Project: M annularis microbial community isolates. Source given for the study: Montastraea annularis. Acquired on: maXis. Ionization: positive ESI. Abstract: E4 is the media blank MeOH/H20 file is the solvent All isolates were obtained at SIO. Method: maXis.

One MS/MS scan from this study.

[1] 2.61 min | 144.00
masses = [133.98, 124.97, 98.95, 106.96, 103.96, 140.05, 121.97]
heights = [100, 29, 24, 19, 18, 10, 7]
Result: Reads as inorganic or metal-containing ion.
